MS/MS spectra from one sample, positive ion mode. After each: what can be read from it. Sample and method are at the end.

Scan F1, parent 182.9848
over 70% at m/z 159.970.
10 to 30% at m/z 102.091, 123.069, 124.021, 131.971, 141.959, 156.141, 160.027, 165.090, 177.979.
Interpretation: Reads as inorganic or metal-containing ion. A better scan would help confirm this. RT 110 s.

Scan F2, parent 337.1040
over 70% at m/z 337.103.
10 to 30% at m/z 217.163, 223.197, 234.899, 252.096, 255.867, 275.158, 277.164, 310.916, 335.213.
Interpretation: The ion is C18H18NaO5+. Another ion of the same compound would help confirm this. Much of the strong signal is not assigned to this ion. RT 118 s.

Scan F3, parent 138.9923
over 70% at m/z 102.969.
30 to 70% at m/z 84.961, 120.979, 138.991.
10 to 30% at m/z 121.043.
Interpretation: Likely calcium adduct ion: CaCH7O5+. RT 126 s.

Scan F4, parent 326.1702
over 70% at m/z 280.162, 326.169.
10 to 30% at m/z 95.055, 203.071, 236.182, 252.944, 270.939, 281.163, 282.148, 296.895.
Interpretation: Tentative composition C15H24N3O5+. A better scan would help confirm this. RT 128 s.

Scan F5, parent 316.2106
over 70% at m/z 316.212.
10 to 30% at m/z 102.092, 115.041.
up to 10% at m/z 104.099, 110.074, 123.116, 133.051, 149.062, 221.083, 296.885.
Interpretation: C16H30NO5+; most likely C16H29NO5 as [M+H]+. No structure assigned. A better scan would help confirm this. RT 135 s.
Ranked candidates for C16H29NO5 [M+H]+: COC(=O)CCC(=O)OCCN1C(C)(C)CC(O)CC1(C)C: 9%; CC1(C)CC(OC(=O)CCCC(=O)O)CC(C)(C)N1CCO (in silico): 3%; other: 88%
Peak assignments: 102.092 = C5H12NO+; 123.116 = C9H15+; 133.051 = C5H9O4+; 316.212 = precursor

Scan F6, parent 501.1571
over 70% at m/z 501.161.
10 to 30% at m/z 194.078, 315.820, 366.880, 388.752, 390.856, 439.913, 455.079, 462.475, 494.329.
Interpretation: Tentative composition C20H30NaO13+. Another ion of the same compound would help confirm this. Much of the strong signal is not assigned to this ion. RT 138 s.

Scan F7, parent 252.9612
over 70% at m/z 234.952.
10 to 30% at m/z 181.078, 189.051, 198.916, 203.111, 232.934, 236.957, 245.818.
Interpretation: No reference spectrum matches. Ranked ion formulas (unconfirmed): C8H11BrClO2+ (48% of fragment height). Losses from the precursor: H2O to 234.952. RT 148 s.

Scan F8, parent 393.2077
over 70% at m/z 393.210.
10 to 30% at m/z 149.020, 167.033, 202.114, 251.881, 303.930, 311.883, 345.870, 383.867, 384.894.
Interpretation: The ion is C16H34NaO9+. Another ion of the same compound would help confirm this. Much of the strong signal is not assigned to this ion. RT 149 s.

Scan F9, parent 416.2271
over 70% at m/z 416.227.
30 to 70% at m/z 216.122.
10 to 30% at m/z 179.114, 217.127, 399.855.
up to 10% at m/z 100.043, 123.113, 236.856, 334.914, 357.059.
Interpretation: The ion is C20H34NO8+. A better scan would help confirm this. RT 155 s.

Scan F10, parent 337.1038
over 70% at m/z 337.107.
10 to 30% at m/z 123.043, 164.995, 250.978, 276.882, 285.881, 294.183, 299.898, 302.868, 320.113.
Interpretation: Tentative composition C18H18NaO5+. Another ion of the same compound would help confirm this. Much of the strong signal is not assigned to this ion. RT 155 s.

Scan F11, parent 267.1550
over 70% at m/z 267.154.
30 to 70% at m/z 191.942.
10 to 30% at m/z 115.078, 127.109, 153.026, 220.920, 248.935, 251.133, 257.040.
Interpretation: Tentative composition C13H24NaO4+. A better scan would help confirm this. RT 169 s.

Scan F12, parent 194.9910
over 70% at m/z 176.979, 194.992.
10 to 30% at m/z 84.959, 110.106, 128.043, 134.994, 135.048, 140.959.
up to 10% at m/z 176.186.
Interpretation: Reads as inorganic or metal-containing ion. RT 169 s.

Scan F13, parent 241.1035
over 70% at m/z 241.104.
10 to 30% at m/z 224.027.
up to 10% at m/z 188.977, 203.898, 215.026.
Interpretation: Tentative composition C10H18NaO5+. Another ion of the same compound would help confirm this. RT 173 s.

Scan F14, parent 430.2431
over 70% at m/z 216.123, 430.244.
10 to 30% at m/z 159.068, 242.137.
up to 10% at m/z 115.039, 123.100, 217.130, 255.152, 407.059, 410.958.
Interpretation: Tentatively COC(=O)CCC(=O)OCCN1C(C)(C)CC(OC(=O)CCC(=O)OC)CC1(C)C (C21H35NO8, [M+H]+). A better scan would help confirm this. RT 178 s.
Ranked candidates for C21H35NO8 [M+H]+: COC(=O)CCC(=O)OCCN1C(C)(C)CC(OC(=O)CCC(=O)OC)CC1(C)C: 63%; other: 37%
Peak assignments: 115.039 = C5H7O3+; 216.123 = C10H18NO4+; 242.137 = C12H20NO4+; 430.244 = precursor

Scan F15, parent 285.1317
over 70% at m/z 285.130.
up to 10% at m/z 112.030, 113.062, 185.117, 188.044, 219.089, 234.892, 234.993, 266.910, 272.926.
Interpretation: The ion is C12H22NaO6+. Another ion of the same compound would help confirm this. RT 181 s.

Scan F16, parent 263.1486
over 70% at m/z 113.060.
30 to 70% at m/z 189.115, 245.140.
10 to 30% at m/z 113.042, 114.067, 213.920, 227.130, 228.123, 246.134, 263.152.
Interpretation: A weak lead: MG 9:1;O2, C12H22O6, [M+H]+. A better scan would help confirm this. RT 182 s.
Peak assignments: 113.060 = C6H9O2+; 227.130 = C12H19O4+ (loss of 2 H2O); 245.140 = C12H21O5+ (loss of H2O); 263.152 = precursor

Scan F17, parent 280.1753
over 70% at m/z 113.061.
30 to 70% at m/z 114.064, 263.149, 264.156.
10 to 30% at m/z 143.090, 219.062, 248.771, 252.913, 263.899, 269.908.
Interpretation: Tentative composition C12H26NO6+. A better scan would help confirm this. RT 183 s.

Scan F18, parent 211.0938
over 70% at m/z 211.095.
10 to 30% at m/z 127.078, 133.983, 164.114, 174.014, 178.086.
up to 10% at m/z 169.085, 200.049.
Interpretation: Tentative composition C11H15O4+. A better scan would help confirm this. RT 187 s.

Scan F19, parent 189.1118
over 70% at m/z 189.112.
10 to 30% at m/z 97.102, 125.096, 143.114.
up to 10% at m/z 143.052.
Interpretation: C9H17O4+; most likely C9H16O4 as [M+H]+. No structure assigned. RT 187 s.
Peak assignments: 97.102 = C7H13+ (loss of C2H4O4); 125.096 = C8H13O+ (loss of CH2O2 + H2O); 189.112 = precursor

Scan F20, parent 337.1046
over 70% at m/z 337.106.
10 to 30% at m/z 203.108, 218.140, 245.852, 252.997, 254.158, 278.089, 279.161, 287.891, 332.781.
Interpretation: Tentative composition C18H18NaO5+. Another ion of the same compound would help confirm this. RT 188 s.

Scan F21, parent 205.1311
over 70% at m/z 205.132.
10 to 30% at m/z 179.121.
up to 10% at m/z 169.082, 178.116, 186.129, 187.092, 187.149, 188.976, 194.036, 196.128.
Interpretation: Tentative composition C10H18N2NaO+. A better scan would help confirm this. RT 195 s.

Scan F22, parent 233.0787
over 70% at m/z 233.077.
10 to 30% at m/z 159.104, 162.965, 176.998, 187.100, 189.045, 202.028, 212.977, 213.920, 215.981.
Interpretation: Tentative composition C11H14NaO4+. Another ion of the same compound would help confirm this. RT 199 s.

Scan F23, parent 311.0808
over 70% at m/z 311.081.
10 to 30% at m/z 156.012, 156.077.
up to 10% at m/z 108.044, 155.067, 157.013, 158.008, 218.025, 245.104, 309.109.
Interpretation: Tentatively Sulfadimethoxine, COc1cc(NS(=O)(=O)c2ccc(N)cc2)nc(OC)n1 (C12H14N4O4S, [M+H]+). Class: Benzene and substituted derivatives. RT 206 s.
Ranked candidates for C12H14N4O4S [M+H]+: Sulfadimethoxine, COc1cc(NS(=O)(=O)c2ccc(N)cc2)nc(OC)n1: 58%; Sulfadoxine, COc1ncnc(NS(=O)(=O)c2ccc(N)cc2)c1OC: 21%; sulphamoprine, COc1cc(OC)nc(NS(=O)(=O)c2ccc(N)cc2)n1: 10%; other: 11%
Peak assignments: 108.044 = C6H6NO+; 156.012 = C6H6NO2S+; 156.077 = C6H10N3O2+; 245.104 = C12H13N4O2+ (loss of H2O2S); 311.081 = precursor

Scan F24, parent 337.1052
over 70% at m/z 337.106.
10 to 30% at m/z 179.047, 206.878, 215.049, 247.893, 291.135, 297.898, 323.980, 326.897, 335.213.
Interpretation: Tentative composition C18H18NaO5+. Another ion of the same compound would help confirm this. Much of the strong signal is not assigned to this ion. RT 224 s.

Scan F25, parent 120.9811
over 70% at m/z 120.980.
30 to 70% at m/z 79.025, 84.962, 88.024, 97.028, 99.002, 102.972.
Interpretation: Likely calcium adduct ion: CaCH5O4+. A better scan would help confirm this. RT 231 s.

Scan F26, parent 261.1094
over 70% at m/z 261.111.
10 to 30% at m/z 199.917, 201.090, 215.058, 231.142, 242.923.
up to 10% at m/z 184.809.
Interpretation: The ion is C13H18NaO4+. Another ion of the same compound would help confirm this. RT 242 s.

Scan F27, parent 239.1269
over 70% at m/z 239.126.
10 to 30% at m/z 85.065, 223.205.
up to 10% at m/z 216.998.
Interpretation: C13H19O4+; most likely C13H18O4 as [M+H]+. No structure assigned. A better scan would help confirm this. RT 256 s.
Ranked candidates for C13H18O4 [M+H]+: 1-(2-hydroxypropoxy)propan-2-yl benzoate, CC(O)COCC(C)OC(=O)c1ccccc1: 31%; 1-(1-hydroxypropan-2-yloxy)propan-2-yl benzoate, CC(CO)OCC(C)OC(=O)c1ccccc1: 8%; other: 61%
Peak assignments: 85.065 = C5H9O+; 239.126 = precursor

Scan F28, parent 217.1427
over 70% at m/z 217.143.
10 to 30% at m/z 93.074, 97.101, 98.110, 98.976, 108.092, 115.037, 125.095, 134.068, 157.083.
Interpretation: Tentative composition C11H21O4+. RT 258 s.
Ranked candidates for C11H20O4 [M+H]+: azelaic acid monoethyl ester, CCOC(=O)CCCCCCCC(=O)O: 13%; Dimethyl azelate, COC(=O)CCCCCCCC(=O)OC: 5%; other: 82%
Peak assignments: 97.101 = C7H13+; 115.037 = C5H7O3+; 125.095 = C8H13O+ (loss of C3H8O3); 217.143 = precursor

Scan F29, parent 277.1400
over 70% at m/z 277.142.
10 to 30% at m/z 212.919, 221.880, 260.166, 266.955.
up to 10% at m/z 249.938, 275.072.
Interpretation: Tentative composition C14H22NaO4+. Another ion of the same compound would help confirm this. RT 268 s.

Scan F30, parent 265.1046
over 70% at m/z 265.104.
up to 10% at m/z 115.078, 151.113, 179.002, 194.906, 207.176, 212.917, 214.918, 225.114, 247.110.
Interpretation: Tentative composition C12H18NaO5+. Another ion of the same compound would help confirm this. RT 271 s.

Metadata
Species: Homo sapiens
Acquired on: maXis
Clinical group: healthy
Method: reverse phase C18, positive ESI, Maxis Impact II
Time: Week 6
Material: skin swab, upper back
Project: Lululemon clothes study
Repository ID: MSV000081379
